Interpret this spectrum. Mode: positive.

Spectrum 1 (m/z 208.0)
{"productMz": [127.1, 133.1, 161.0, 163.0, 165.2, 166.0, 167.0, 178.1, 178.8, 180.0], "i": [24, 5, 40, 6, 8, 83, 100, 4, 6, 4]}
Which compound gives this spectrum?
Reads as inorganic or metal-containing ion. This scan alone may not settle the call. Retention 1043 s.

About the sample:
Source: Thalassiosira pseudonana
Instrument: Thermo Scientific LTQ FT Ultra
Preparation in this study: Extracts reconstituted in 90:10 water:acetonitrile; reverse-phase Synergi Fusion-RP column; LTQ FT Ultra, ESI positive, m/z 100-1000.
Extract: 90:10 water:acetonitrile
Method: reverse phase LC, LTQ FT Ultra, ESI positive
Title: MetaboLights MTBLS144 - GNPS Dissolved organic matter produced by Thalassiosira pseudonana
Keywords: Thalassiosira pseudonana
